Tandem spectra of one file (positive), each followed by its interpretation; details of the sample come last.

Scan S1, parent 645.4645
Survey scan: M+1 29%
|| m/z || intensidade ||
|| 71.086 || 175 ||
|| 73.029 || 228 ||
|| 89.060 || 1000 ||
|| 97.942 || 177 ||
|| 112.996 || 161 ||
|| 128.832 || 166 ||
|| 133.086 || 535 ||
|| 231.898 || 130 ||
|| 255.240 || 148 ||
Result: By mass alone: 89.060 C4H9O2+, 73.029 C3H5O2+, 71.086 C5H11+. Eluted at 0.7 min. Collision energy 50.

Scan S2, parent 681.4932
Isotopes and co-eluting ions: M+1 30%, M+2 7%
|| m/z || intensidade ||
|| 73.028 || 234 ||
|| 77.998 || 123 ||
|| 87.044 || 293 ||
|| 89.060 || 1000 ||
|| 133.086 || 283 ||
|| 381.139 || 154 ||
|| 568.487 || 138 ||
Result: By mass alone: 89.060 C4H9O2+, 87.044 C4H7O2+, 73.028 C3H5O2+. Eluted at 0.7 min. Collision energy 50.

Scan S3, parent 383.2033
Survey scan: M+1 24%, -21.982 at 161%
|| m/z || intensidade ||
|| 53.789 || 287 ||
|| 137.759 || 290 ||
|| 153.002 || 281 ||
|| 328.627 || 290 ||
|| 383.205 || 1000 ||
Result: The ion is C18H32NaO7+. Another ion of the same compound would help confirm this. Eluted at 0.8 min. Collision energy 50.

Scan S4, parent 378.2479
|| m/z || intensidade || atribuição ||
|| 57.070 || 685 || C4H9+ ||
|| 61.039 || 594 ||  ||
|| 93.070 || 1000 || C7H9+ ||
|| 129.019 || 618 || C5H5O4+ ||
|| 338.139 || 645 ||  ||
Result: Best ion formula, uncertain: C18H36NO7+. (p = 0.60) The spectrum may be mixed. Eluted at 0.8 min. Collision energy 50.
Ranked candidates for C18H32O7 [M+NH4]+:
- Tributyl citrate, CCCCOC(=O)CC(O)(CC(=O)OCCCC)C(=O)OCCCC 34%
- not listed 66%

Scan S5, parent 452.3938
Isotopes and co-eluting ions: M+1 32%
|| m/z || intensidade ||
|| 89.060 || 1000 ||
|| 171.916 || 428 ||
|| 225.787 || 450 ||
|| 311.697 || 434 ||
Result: The ion is C24H54NO6+. A better scan would help confirm this. Much of the strong signal is not assigned to this ion. Eluted at 0.8 min. Collision energy 50.

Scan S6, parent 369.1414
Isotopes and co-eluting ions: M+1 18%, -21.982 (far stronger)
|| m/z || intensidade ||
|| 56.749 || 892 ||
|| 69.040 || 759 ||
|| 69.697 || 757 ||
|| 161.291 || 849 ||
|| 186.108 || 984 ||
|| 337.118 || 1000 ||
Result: The ion is C18H22N2NaO5+. Another ion of the same compound would help confirm this. Much of the strong signal is not assigned to this ion. Eluted at 0.8 min. Collision energy 50.

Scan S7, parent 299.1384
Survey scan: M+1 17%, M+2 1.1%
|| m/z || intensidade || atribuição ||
|| 60.898 || 51 ||  ||
|| 67.054 || 55 || C5H7+ ||
|| 109.996 || 44 ||  ||
|| 154.892 || 40 ||  ||
|| 194.097 || 99 || C14H12N+ ||
|| 197.106 || 93 || C13H13N2+ ||
|| 211.086 || 48 || C13H11N2O+ loss of C4H8O2 ||
|| 211.122 || 294 || C14H15N2+ loss of C3H4O3 ||
|| 212.131 || 179 || C14H16N2+• ||
|| 224.095 || 54 ||  ||
|| 225.102 || 305 || C14H13N2O+ loss of C3H6O2 ||
|| 239.118 || 179 || C15H15N2O+ loss of C2H4O2 ||
|| 240.125 || 89 || C15H16N2O+• ||
|| 254.116 || 65 ||  ||
|| 257.127 || 81 ||  ||
|| 271.143 || 305 || C16H19N2O2+ loss of CO ||
|| 284.115 || 115 || C16H16N2O3+• ||
|| 299.139 || 1000 || precursor ||
Result: C17H19N2O3+; most likely C17H18N2O3 as [M+H]+. No structure assigned. (p = 0.78). Eluted at 0.9 min. Collision energy 50.

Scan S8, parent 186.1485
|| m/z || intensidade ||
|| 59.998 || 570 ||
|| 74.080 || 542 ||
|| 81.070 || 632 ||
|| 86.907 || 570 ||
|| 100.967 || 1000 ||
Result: The ion is C10H20NO2+. Much of the strong signal is not assigned to this ion. The spectrum may be mixed. Eluted at 0.9 min. Collision energy 50.

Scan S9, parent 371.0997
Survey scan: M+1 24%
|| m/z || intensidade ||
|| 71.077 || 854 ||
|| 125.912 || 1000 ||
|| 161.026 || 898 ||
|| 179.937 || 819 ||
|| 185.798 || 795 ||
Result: Best ion formula, uncertain: C17H20KN2O5+. Another ion of the same compound would help confirm this. Much of the strong signal is not assigned to this ion. Eluted at 0.9 min. Collision energy 50.

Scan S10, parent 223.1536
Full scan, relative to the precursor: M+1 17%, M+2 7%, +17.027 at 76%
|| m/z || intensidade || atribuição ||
|| 73.065 || 631 || C4H9O+ from *CCOCC ||
|| 89.060 || 1000 || C4H9O2+ ||
Result: [M+H]+ of C10H22O5, probably 3,6,9,12-Tetraoxatetradecan-1-ol, CCOCCOCCOCCOCCO. A better scan would help confirm this. (p = 0.75). Eluted at 0.9 min. Collision energy 50.
Ranked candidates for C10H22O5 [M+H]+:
- 3,6,9,12-Tetraoxatetradecan-1-ol, CCOCCOCCOCCOCCO 75%
- not listed 25%

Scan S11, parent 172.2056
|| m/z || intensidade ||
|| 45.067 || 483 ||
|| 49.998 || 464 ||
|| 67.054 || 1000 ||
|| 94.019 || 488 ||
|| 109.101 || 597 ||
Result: The ion is C11H26N+. Much of the strong signal is not assigned to this ion. The spectrum may be mixed. Eluted at 1.0 min. Collision energy 50.

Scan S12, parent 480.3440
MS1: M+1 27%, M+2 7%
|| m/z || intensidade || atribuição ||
|| 69.020 || 279 ||  ||
|| 86.097 || 1000 || C5H12N+ ||
|| 104.107 || 676 || C5H14NO+ ||
|| 104.115 || 304 ||  ||
|| 125.000 || 741 || C2H6O4P+ ||
|| 184.074 || 439 || C5H15NO4P+ ||
|| 233.853 || 269 ||  ||
|| 273.084 || 272 ||  ||
|| 480.345 || 462 || precursor ||
Result: C24H51NO6P+; most likely C24H50NO6P as [M+H]+. No structure assigned. (p = 0.93). Eluted at 1.0 min. Collision energy 50.

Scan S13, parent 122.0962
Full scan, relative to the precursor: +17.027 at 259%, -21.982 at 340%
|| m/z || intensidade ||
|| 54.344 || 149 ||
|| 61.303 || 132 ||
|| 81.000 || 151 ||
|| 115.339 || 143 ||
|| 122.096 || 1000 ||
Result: Best ion formula, uncertain: C8H12N+. Another ion of the same compound would help confirm this. Eluted at 1.1 min. Collision energy 50.

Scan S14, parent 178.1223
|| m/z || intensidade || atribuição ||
|| 44.851 || 256 ||  ||
|| 48.858 || 230 ||  ||
|| 97.731 || 284 ||  ||
|| 163.099 || 1000 || C10H13NO+• ||
|| 178.123 || 497 || precursor ||
Result: C11H16NO+; most likely C11H15NO as [M+H]+. No structure assigned. A better scan would help confirm this. (p = 0.84). Eluted at 1.2 min. Collision energy 50.

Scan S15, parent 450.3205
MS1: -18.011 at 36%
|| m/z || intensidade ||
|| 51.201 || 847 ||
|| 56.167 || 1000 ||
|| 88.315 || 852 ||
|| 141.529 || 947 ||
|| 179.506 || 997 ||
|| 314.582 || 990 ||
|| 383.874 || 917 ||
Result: Best ion formula, uncertain: C26H44NO5+. A better scan would help confirm this. Much of the strong signal is not assigned to this ion. Eluted at 1.5 min. Collision energy 50.

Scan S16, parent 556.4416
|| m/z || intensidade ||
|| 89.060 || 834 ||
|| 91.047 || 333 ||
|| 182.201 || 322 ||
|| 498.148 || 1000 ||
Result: Best ion formula, uncertain: C28H62NO9+. A better scan would help confirm this. Much of the strong signal is not assigned to this ion. Eluted at 1.5 min. Collision energy 50.

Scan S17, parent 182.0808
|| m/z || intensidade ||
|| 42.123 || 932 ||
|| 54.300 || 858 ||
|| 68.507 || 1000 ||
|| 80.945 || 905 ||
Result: The ion is C9H12NO3+. A better scan would help confirm this. Much of the strong signal is not assigned to this ion. Eluted at 1.6 min. Collision energy 50.

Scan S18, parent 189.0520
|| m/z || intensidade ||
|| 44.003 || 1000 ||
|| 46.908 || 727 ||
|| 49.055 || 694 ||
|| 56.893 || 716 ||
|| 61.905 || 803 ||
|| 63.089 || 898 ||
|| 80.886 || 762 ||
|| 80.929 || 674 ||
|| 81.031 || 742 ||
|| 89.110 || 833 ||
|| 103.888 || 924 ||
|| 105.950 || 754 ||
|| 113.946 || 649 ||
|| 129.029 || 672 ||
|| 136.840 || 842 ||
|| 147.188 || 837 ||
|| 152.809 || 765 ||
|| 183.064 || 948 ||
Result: The ion is C6H14KO4+. Another ion of the same compound would help confirm this. Much of the strong signal is not assigned to this ion. Eluted at 1.6 min. Collision energy 50.

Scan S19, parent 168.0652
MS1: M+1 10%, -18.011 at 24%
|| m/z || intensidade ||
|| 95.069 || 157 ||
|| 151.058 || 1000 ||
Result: Best ion formula, uncertain: C8H10NO3+. Much of the strong signal is not assigned to this ion. Eluted at 1.7 min. Collision energy 50.

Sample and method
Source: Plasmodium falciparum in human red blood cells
Instrument: Thermo Orbitrap Exploris 240
This injection: material: red blood cells; dose: 41 µM; strain: PfD7-GFP; time: 12 h; health: infected; chromatography: HILIC; Atlantis Premier BEH Z-HILIC (100 x 2.1mm, 1.7um)
Dataset: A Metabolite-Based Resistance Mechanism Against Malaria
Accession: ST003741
